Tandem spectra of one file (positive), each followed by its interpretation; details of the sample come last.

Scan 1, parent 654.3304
651.5530 14
638.3160 35
637.3101 50
583.3688 16
582.2489 23
581.3467 15
581.2435 100 C29H43O8P2+
526.1848 15
525.1776 34 C25H35O8P2+
394.0897 14
393.1483 15
393.0917 21
337.0282 23
257.2466 14 C16H33O2+
202.1124 17
162.0802 15
147.1183 18
124.0918 14
Result: Best ion formula, uncertain: C33H54NO8P2+. The call may need more than this one scan. Estimated probability 0.62. It comes off at 8.7 min.
Possible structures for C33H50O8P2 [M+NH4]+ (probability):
- CC(C)(C)c1ccc(OP2(=O)OCC3(CO2)COP(=O)(Oc2ccc(C(C)(C)C)cc2C(C)(C)C)OC3)c(C(C)(C)C)c1: 0.30
- not listed: 0.70

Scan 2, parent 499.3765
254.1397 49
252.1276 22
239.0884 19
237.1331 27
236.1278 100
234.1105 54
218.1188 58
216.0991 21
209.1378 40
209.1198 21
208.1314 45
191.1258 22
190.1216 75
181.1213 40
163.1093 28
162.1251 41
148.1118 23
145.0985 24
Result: By mass alone: 148.1118 C10H14N+. It comes off at 8.7 min.

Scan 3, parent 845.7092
845.7103 11 C48H98N2O7P+ (precursor)
807.9925 6
783.5851 10
662.6164 21
661.6128 22 C43H81O4+
535.3289 6
418.2889 6
312.1393 5
268.2597 6
258.1081 5 C8H21NO6P+
231.0861 6
199.0997 5
185.0712 15
184.0723 100
184.0117 7
129.0250 7
115.1060 6
104.1068 8 C5H14NO+
Result: Probably PC O-40:2, C48H94NO7P, as [M+NH4]+. Estimated probability 0.74. It comes off at 8.7 min.

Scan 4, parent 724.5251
668.4946 30 C38H71NO6P+
666.4819 20 C38H69NO6P+
580.6448 13
580.3431 13
361.2755 23
338.3036 12 C21H40NO2+
267.1733 11
203.1848 12
186.0750 11
184.0716 100
171.1154 12 C13H15+
161.1477 11
146.9825 22 C4H4O4P+
141.0695 13 C11H9+
111.1144 13
104.1039 13
101.0676 12
86.0948 11 C5H12N+
Result: Best ion formula, uncertain: C41H75NO7P+. It comes off at 8.8 min.

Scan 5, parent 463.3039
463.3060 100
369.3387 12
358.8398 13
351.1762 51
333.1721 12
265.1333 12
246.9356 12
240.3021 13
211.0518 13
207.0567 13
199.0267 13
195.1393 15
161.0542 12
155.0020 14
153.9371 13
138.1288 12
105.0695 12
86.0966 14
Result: Best ion formula, uncertain: C26H40N4NaO2+. Another ion of the same compound would help confirm this. It comes off at 8.9 min.

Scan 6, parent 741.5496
741.5456 16 C39H79N2NaO7P+ (precursor)
683.4751 42 C35H69N2NaO7P+
682.4833 45
680.4900 13
603.5358 100
601.5192 34
599.5006 20
598.5247 15 C34H74NNaO3P+
558.4913 40
552.5128 20
313.2795 14
263.2336 21
207.9990 13
184.0728 81
164.0076 34 C2H8NNaO4P+
146.9809 24
123.1170 19 C9H15+
120.9635 15
Result: Tentatively the lipid SM 34:1;O3 (C39H79N2O7P, [M+Na]+). A better scan would help confirm this. Estimated probability 0.67. It comes off at 9.0 min.

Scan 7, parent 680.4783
664.4611 25
663.4440 36
609.3877 21
608.3983 23
607.4266 28 C39H60O3P+
607.3964 28
552.3304 37
551.3286 100 C34H48O4P+
539.4883 20
536.4803 26 C37H62NO+
505.8266 20
496.2716 39
495.2628 23 C30H40O4P+
300.1560 25
212.1304 19
144.0506 20
111.0788 21 C7H11O+
86.0948 27
Result: Best ion formula, uncertain: C42H67NO4P+. Estimated probability 0.57. It comes off at 9.1 min.

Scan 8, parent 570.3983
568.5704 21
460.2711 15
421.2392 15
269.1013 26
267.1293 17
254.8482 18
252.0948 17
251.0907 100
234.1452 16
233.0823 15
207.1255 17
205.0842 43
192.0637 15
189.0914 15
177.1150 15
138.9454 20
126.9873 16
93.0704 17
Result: By mass alone: 93.0704 C7H9+. It comes off at 9.3 min.

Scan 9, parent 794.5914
792.5599 9
782.5746 14
724.5103 7 C37H75NO10P+
653.5491 8 C36H78O7P+
652.5397 15 C39H75NO4P+
651.5331 15
604.5312 8
603.5196 9
527.3270 10
346.1770 9
341.3072 7
265.2564 8
204.0854 17 C8H14NO5+
197.8814 7
184.0729 100
164.0017 11
146.9803 11
126.0525 8
Result: Tentatively the lipid PC 34:0;O2 (C42H84NO10P, [M+H]+). A better scan would help confirm this. Estimated probability 0.70. It comes off at 9.3 min.

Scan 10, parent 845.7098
845.7081 6 C48H98N2O7P+ (precursor)
784.7082 4
782.5602 5
776.5272 5
662.6093 6 C42H80NO4+
661.6179 10
659.5999 4
577.5192 4 C37H69O4+
352.2859 6
309.1650 4
279.0860 6
185.0738 6
184.0727 100
178.1166 4
146.9808 4
137.0726 4
128.0020 4
119.9505 5
Result: Best ion formula, uncertain: C48H98N2O7P+. Estimated probability 0.64. It comes off at 9.4 min.

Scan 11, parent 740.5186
740.5131 46 C41H75NO8P+ (precursor)
738.5004 18
683.4868 19
682.4714 22
680.4898 43
664.4848 18 C35H71NO8P+
663.4961 28 C36H72O8P+
603.5320 92 C39H71O4+
601.5145 41 C39H69O4+
600.5082 23 C35H71NO4P+
599.4935 28
597.4871 32
577.5205 25
463.3001 19
362.1581 23
184.0739 100
164.0056 40
117.0893 22 C6H13O2+
Result: Best ion formula, uncertain: C41H75NO8P+. Estimated probability 0.57. It comes off at 9.5 min.

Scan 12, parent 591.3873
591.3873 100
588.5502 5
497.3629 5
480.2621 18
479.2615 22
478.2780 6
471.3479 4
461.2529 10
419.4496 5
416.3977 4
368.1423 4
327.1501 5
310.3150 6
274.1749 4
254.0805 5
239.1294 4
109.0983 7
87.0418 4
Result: Best ion formula, uncertain: C34H55O8+. A better scan would help confirm this. It comes off at 9.6 min.

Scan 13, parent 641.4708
639.4362 17
584.3922 12
477.3194 31 C23H45N2O8+
410.2902 12 C23H40NO5+
340.1740 12 C17H26NO6+
298.1660 69
281.1579 24
280.1543 100 C15H22NO4+
278.1394 19 C15H20NO4+
263.1488 13
262.1447 39 C15H20NO3+
260.1325 11
244.1356 16
241.1073 11 C12H17O5+
234.1493 34 C14H20NO2+
223.0972 18 C12H15O4+
216.1374 21 C14H18NO+
101.0679 11
Result: Best ion formula, uncertain: C35H65N2O8+. Estimated probability 0.67. It comes off at 9.7 min.

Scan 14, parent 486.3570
486.3566 100 C28H49NNaO4+ (precursor)
381.2964 2
376.2328 3
375.2336 15
374.2308 49 C20H33NNaO4+
344.8729 2
262.1055 15
244.0920 3 C12H15NNaO3+
229.1202 2
228.2304 2 C14H30NO+
224.1186 2
222.1197 2
176.1024 3 C9H15NNaO+
167.0684 6
150.0991 2
118.0806 2
107.0638 2
75.1053 2
Result: Best ion formula, uncertain: C28H49NNaO4+. Another ion of the same compound would help confirm this. Estimated probability 0.75. It comes off at 9.9 min.

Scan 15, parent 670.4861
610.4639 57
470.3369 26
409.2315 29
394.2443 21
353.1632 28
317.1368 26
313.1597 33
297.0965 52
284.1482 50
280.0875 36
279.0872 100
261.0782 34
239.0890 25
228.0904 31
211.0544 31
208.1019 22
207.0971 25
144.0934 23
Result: Neutral losses: C2H4O2 to 610.4639. It comes off at 10.0 min.

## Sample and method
Source given for the study: Homo sapiens
MS platform: maXis
Preparation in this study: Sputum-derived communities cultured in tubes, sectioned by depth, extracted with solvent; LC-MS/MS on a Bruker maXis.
Run details: treatment: untreated; material: sputum culture section
Data set: 3D WinCF Tubes
Repository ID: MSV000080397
